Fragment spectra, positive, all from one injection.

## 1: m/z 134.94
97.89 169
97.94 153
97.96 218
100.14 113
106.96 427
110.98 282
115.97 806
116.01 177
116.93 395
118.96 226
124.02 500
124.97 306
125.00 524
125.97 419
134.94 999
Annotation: Reads as inorganic or metal-containing ion. Elutes at 4.9 min.

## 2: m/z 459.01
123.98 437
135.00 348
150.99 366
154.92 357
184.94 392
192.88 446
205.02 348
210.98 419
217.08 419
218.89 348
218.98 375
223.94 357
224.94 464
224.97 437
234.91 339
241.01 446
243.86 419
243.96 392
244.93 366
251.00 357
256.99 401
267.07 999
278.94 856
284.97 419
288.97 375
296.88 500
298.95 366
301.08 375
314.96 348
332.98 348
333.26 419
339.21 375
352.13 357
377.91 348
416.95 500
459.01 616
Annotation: Reads as inorganic or metal-containing ion. Elutes at 5.2 min.

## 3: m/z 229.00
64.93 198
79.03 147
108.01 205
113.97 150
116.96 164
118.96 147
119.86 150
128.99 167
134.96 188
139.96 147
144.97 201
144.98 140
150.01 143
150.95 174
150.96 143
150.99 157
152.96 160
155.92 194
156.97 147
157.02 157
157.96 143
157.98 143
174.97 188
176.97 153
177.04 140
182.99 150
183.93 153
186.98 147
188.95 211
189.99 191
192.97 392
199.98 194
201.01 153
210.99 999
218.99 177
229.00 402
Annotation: Reads as inorganic or metal-containing ion. Elutes at 5.8 min.

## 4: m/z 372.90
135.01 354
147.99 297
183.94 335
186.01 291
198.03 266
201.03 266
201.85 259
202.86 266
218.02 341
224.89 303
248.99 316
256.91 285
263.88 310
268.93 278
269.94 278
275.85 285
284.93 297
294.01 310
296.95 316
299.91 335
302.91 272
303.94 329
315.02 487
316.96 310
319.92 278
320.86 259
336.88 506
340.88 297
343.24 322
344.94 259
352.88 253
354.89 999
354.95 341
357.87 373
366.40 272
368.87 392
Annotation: Reads as inorganic or metal-containing ion. Elutes at 5.9 min.

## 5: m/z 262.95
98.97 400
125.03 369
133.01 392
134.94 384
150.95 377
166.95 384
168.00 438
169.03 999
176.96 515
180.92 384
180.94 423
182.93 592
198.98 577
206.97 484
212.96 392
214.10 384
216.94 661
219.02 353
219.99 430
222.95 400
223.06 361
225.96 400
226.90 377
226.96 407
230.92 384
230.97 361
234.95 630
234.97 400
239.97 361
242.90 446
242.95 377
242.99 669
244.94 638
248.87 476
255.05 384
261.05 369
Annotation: Reads as inorganic or metal-containing ion. Elutes at 6.0 min.

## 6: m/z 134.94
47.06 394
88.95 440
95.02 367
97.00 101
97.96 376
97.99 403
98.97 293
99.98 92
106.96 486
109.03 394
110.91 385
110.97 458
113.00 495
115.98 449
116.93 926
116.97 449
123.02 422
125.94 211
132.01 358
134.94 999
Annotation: Reads as inorganic or metal-containing ion. Elutes at 6.0 min.

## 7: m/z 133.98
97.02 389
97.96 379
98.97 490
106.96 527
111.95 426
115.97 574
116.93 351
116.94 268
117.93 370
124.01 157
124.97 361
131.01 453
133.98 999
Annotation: Reads as inorganic or metal-containing ion. Elutes at 6.2 min.

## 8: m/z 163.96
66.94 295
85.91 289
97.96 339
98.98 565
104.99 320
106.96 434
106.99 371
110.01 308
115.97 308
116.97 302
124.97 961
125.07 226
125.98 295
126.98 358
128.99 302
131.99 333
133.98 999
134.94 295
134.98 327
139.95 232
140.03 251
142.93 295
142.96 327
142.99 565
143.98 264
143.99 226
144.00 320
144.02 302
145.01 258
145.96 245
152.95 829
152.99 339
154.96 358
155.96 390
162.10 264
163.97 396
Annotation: Reads as inorganic or metal-containing ion. Elutes at 6.4 min.

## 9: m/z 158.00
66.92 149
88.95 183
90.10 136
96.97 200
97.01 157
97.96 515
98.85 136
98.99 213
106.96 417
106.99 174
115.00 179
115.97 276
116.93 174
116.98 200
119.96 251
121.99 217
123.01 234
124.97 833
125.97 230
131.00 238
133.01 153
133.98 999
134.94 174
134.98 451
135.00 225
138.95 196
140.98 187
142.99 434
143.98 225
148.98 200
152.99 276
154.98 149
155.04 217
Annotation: Reads as inorganic or metal-containing ion. Elutes at 6.4 min.

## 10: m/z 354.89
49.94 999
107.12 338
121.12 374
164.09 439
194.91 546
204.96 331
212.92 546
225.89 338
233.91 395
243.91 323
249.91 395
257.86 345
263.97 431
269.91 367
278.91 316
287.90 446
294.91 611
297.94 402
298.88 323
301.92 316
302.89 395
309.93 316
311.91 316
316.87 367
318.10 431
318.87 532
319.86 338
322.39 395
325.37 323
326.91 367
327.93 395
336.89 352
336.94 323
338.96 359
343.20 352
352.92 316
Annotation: Reads as inorganic or metal-containing ion. Elutes at 6.5 min.

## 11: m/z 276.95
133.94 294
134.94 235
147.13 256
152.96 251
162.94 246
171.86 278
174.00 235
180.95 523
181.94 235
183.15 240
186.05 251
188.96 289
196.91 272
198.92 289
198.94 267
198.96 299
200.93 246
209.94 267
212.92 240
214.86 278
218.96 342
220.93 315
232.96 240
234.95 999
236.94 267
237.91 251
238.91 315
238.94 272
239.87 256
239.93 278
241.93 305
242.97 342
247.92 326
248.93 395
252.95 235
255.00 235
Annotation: Reads as inorganic or metal-containing ion. Elutes at 6.6 min.

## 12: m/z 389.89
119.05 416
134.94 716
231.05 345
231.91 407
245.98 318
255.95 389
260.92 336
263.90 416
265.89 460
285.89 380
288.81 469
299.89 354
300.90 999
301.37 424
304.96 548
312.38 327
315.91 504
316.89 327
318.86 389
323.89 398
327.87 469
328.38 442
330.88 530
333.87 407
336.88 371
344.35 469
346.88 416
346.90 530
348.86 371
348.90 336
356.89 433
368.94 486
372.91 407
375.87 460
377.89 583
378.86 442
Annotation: Reads as inorganic or metal-containing ion. Elutes at 6.7 min.

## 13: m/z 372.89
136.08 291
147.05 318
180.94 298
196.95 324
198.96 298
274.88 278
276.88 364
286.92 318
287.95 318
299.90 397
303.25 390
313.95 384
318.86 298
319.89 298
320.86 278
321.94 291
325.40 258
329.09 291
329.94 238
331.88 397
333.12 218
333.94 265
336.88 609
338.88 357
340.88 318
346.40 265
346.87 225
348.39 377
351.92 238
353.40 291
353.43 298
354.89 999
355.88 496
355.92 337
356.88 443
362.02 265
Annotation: Reads as inorganic or metal-containing ion. Elutes at 6.7 min.

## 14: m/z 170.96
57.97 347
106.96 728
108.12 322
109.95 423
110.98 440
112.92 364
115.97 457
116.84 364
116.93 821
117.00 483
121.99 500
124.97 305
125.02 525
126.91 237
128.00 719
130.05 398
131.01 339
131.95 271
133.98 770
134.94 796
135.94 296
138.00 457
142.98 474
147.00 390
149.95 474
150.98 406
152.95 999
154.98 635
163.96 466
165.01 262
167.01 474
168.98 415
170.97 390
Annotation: Reads as inorganic or metal-containing ion. Elutes at 7.0 min.

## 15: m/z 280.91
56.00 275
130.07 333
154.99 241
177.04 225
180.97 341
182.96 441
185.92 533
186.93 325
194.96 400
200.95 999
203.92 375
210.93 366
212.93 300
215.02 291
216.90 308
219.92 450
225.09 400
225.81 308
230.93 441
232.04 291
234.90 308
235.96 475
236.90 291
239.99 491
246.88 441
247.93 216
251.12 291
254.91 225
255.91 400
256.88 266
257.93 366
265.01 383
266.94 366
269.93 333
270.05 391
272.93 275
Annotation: Reads as inorganic or metal-containing ion. Elutes at 7.0 min.

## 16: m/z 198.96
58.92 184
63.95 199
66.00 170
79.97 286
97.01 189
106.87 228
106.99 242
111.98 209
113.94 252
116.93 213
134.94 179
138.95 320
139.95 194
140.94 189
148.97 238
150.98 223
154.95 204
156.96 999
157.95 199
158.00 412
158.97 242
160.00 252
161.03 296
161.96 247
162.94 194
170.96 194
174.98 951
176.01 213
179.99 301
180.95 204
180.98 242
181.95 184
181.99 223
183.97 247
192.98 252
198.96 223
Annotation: Reads as inorganic or metal-containing ion. Elutes at 7.3 min.

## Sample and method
Species: Mus musculus
Instrument: maXis
Material: serum
Data set: Autism MIA mouse model 20140808
